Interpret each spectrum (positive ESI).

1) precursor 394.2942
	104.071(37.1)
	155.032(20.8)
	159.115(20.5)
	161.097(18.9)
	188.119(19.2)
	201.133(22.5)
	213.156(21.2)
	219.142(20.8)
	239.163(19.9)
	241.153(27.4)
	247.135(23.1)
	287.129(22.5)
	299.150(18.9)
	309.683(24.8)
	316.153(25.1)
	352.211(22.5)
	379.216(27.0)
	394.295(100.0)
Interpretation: Best ion formula, uncertain: C23H40NO4+. Some main peaks are unassigned, so the spectrum may be mixed. RT 5.0 min.

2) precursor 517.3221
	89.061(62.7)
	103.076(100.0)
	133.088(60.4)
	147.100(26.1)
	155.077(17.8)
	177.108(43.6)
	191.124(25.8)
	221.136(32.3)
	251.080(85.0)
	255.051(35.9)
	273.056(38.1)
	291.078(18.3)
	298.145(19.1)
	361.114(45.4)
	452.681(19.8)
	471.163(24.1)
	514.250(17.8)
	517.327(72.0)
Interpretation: Low-mass fragments fit 103.076 C5H11O2+. No confident formula. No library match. RT 4.2 min.

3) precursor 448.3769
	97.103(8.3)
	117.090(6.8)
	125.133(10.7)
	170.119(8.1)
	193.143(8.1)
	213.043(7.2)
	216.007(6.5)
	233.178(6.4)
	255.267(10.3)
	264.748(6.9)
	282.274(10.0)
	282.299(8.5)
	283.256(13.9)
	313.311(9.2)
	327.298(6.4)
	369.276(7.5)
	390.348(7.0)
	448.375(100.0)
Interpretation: Best ion formula, uncertain: C26H51NNaO3+. Another ion of the same compound would help confirm this. RT 8.9 min.

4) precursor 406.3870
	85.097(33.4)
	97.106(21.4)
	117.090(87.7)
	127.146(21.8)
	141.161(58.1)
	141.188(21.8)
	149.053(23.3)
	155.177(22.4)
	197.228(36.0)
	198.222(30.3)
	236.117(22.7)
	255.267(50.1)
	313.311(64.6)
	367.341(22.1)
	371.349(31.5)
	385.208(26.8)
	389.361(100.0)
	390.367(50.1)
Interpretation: Ion formula C23H52NO4+; adduct and structure open. This scan alone may not settle the call. Some main peaks are unassigned, so the spectrum may be mixed. RT 8.4 min.

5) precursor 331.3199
	83.085(7.7) "C6H11+"
	85.101(100.0) "C6H13+"
	97.101(8.7) "C7H13+"
	99.117(39.8) "C7H15+"
	111.115(14.7)
	113.132(52.6) "C8H17+"
	117.090(14.7) "C6H13O2+"
	125.130(10.0)
	127.147(41.6) "C9H19+"
	128.151(9.4)
	141.163(38.3) "C10H21+"
	155.179(10.2) "C11H23+"
	156.185(7.5)
	197.225(35.0) "C14H29+"
	198.228(17.8)
	255.266(30.8) "C17H35O+ (C3H8O2 lost)"
	256.262(5.8)
	331.317(18.0) "C20H43O3+ (precursor)"
Interpretation: Best ion formula, uncertain: C20H43O3+. Another ion of the same compound would help confirm this. RT 8.3 min.

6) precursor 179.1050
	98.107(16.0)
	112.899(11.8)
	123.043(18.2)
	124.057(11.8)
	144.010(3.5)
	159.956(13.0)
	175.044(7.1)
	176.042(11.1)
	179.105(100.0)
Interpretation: Best ion formula, uncertain: C11H15O2+. This scan alone may not settle the call. RT 4.9 min.

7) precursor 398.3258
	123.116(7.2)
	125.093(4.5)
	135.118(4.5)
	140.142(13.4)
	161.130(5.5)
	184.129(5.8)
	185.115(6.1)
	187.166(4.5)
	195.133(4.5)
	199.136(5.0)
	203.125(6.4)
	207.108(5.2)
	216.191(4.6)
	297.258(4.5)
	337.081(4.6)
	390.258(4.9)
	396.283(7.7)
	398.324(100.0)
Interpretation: Best ion formula, uncertain: C23H44NO4+. RT 5.3 min.

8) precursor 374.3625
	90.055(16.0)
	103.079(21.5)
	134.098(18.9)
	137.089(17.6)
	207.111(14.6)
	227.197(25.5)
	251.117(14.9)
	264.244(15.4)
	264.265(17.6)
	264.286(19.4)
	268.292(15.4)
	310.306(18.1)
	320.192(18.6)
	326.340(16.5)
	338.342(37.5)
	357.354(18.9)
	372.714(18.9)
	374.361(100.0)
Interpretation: Best ion formula, uncertain: C22H48NO3+. Some main peaks are unassigned, so the spectrum may be mixed. RT 6.5 min.

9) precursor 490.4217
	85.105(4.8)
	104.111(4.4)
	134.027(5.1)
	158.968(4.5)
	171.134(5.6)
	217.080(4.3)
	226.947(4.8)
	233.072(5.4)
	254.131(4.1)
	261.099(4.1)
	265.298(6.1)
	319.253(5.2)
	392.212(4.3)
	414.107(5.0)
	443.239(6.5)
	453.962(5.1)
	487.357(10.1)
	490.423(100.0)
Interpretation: Best ion formula, uncertain: C29H57NNaO3+. Another ion of the same compound would help confirm this. RT 9.6 min.

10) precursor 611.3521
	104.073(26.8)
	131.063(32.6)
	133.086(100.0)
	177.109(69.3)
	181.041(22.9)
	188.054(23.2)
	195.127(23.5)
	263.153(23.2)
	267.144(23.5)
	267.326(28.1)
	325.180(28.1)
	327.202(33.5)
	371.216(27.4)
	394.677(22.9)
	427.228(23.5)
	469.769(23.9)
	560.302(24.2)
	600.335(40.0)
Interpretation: Low-mass fragments fit 133.086 C6H13O3+. No confident formula. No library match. RT 3.5 min.

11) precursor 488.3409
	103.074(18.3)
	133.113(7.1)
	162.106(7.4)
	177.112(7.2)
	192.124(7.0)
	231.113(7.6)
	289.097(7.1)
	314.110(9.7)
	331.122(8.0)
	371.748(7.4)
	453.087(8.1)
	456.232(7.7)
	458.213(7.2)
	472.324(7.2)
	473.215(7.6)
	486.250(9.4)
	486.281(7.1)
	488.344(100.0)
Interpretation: Best ion formula, uncertain: C22H50NO10+. This spectrum alone may not be enough to confirm it. RT 4.0 min.

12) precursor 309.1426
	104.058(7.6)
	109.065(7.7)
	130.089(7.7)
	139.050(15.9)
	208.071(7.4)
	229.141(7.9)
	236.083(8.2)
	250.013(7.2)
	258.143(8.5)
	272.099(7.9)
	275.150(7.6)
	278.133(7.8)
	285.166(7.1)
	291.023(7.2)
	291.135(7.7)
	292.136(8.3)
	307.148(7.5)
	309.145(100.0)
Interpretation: Best ion formula, uncertain: C15H21N2O5+. This spectrum alone may not be enough to confirm it. RT 2.9 min.

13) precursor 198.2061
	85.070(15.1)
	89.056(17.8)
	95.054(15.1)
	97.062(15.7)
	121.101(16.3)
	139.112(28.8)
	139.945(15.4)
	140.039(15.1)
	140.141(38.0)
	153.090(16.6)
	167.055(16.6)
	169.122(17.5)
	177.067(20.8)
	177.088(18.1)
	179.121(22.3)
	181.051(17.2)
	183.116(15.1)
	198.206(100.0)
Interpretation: No confident formula. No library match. RT 3.3 min.

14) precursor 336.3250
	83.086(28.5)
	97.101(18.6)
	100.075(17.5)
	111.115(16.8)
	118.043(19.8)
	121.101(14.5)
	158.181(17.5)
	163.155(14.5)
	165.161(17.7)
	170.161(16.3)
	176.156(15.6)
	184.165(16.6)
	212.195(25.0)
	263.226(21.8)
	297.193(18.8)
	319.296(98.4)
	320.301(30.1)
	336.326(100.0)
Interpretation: Best ion formula, uncertain: C22H42NO+. RT 8.1 min.

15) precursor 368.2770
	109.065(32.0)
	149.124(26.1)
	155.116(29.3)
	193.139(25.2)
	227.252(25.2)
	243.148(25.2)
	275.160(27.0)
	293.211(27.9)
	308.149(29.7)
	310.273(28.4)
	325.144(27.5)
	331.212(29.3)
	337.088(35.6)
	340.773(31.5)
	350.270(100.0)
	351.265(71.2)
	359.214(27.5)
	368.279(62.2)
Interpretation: Best ion formula, uncertain: C21H38NO4+. Some main peaks are unassigned, so the spectrum may be mixed. RT 5.0 min.

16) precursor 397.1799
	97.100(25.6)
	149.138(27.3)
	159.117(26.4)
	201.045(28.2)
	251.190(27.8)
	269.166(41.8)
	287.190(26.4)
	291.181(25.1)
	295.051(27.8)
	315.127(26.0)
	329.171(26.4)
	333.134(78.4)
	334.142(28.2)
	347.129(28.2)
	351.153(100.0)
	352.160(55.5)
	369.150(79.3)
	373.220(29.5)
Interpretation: Losses from the precursor: C2H4 to 369.150, CH3NO to 352.160. Low-mass fragments fit 159.117 C12H15+, 149.138 C5H17N4O+. No confident formula. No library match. RT 5.6 min.

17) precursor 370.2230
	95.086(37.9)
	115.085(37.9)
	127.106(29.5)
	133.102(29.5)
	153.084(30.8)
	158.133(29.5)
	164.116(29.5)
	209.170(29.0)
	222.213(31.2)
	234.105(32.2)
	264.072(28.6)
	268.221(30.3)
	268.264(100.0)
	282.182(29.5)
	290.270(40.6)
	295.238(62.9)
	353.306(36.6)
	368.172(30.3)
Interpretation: Low-mass fragments fit 133.102 C10H13+, 95.086 C7H11+. No confident formula. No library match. RT 5.7 min.

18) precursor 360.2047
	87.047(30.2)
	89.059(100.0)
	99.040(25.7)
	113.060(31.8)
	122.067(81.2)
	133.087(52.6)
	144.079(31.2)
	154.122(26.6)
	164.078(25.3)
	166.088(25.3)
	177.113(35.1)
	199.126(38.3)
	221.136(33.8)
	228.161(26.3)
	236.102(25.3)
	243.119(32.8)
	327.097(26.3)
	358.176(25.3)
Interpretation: Losses from the precursor: C5H8O4 to 228.161. Low-mass fragments fit 113.060 C6H9O2+, 89.059 C4H9O2+. No confident formula. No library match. RT 3.2 min.

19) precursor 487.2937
	85.102(3.4)
	89.060(15.1) "C4H9O2+"
	111.115(4.7) "C8H15+"
	113.129(2.9)
	127.147(3.7)
	133.086(26.7) "C6H13O3+"
	173.099(2.9)
	177.111(6.6) "C8H17O4+"
	213.038(4.6)
	239.147(16.2) "C10H23O6+"
	254.133(3.0)
	257.244(4.0)
	301.270(5.7)
	359.237(2.9)
	407.337(100.0) "C22H47O6+ (SO3 lost)"
	408.338(22.7)
	409.347(2.9)
	442.196(4.2)
Interpretation: [M+H]+ of C22H46O9S; probably C12-alkyl-5-ethoxy-sulfate, CCCCCCCCCCCCOCCOCCOCCOCCOCCOS(=O)(=O)O or a near isomer. Class: Organic sulfuric acids and derivatives. RT 6.2 min.
Ranked candidates for C22H46O9S [M+H]+: C12-alkyl-5-ethoxy-sulfate, CCCCCCCCCCCCOCCOCCOCCOCCOCCOS(=O)(=O)O (0.72); none of these (0.28)

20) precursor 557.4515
	89.062(11.6)
	104.070(37.6) "C4H10NO2+"
	140.089(5.7)
	184.178(6.2)
	227.144(5.7) "C16H19O+"
	248.813(5.7)
	269.240(5.8)
	282.275(9.3)
	285.911(6.4)
	286.237(100.0) "C16H32NO3+"
	286.304(6.4)
	287.239(18.2)
	288.250(9.4)
	336.774(5.9)
	383.221(5.7)
	393.260(5.6)
	493.367(5.8)
	496.211(5.8)
Interpretation: Best ion formula, uncertain: C31H61N2O6+. RT 5.9 min.

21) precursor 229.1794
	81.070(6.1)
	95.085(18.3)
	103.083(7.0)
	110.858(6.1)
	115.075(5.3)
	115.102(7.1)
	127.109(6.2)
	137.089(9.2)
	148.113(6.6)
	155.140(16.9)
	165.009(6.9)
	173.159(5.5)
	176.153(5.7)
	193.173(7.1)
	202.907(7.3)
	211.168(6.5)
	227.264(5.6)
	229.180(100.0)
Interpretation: Ion formula C13H25O3+; adduct and structure open. RT 7.7 min.

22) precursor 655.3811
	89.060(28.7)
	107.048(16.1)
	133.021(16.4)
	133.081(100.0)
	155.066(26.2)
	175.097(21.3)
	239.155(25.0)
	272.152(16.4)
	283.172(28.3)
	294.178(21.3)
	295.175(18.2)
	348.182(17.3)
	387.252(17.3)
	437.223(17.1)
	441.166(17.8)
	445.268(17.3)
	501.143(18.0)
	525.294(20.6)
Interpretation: Low-mass fragments fit 89.060 C4H9O2+. No confident formula. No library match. RT 3.6 min.

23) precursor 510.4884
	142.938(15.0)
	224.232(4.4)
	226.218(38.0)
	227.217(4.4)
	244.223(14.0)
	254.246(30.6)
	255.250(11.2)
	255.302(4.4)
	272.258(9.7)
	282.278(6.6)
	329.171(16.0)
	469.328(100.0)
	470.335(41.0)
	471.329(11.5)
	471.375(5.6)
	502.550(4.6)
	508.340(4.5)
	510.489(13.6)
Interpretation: Best ion formula, uncertain: C32H64NO3+. This scan alone may not settle the call. Some main peaks are unassigned, so the spectrum may be mixed. RT 9.2 min.

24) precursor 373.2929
	81.069(3.8)
	95.084(7.0)
	98.003(3.8)
	109.103(7.1)
	127.110(16.8)
	132.103(4.9)
	137.132(8.6) "C10H17+"
	145.121(7.0) "C8H17O2+"
	155.142(11.5) "C10H19O+"
	201.006(3.9)
	201.148(100.0) "C11H21O3+"
	201.214(5.8)
	202.149(24.1)
	229.180(76.6) "C13H25O3+"
	230.182(20.4)
	236.004(4.7)
	355.283(59.4) "C21H39O4+ (H2O lost)"
	356.285(18.3)
Interpretation: Best ion formula, uncertain: C21H41O5+. RT 7.7 min.

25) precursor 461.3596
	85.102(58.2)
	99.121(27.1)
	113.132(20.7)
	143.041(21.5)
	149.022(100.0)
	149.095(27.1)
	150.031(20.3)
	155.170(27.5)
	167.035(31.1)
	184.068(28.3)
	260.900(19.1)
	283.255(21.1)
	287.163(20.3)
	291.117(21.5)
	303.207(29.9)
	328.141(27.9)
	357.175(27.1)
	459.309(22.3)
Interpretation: Best ion formula, uncertain: C29H49O4+. Some main peaks are unassigned, so the spectrum may be mixed. RT 9.4 min.

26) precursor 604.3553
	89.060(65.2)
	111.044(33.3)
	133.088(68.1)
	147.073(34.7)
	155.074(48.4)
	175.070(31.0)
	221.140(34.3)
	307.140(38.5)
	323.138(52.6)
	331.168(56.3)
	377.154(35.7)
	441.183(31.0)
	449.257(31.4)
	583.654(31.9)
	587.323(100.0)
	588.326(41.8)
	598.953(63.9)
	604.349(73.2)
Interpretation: Low-mass fragments fit 89.060 C4H9O2+. No confident formula. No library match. RT 3.0 min.

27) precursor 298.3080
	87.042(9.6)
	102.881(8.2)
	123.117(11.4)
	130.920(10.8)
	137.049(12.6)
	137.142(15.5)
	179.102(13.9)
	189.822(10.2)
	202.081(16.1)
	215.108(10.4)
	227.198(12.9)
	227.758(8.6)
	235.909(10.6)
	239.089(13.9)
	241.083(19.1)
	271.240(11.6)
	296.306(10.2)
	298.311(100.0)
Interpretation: Best ion formula, uncertain: C19H40NO+. This scan alone may not settle the call. Some main peaks are unassigned, so the spectrum may be mixed. RT 8.4 min.

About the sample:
Species: Homo sapiens
MS platform: maXis
Preparation in this study: Moist swabs (50% ethanol) extracted in ethanol-water 1:1; reverse phase C18 LC, positive electrospray on a maXis Impact HD QTOF; amitriptyline as internal standard.
Study design: Forensic study of skin chemistry from swabs of volunteers' hands (fingers and palm) and of their personal objects such as phones, keys and wallets. Samples come from many healthy volunteers, analysed by LC-MS/MS.
Sample metadata: extract: ethanol-water (1:1); method: C18 reverse phase, ESI positive, maXis Impact HD; material: skin swab, ring finger; clinical group: healthy
Data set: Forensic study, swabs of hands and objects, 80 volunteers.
Keywords: Forensic, Objects, Human habitat, Hands, Skin, Swab
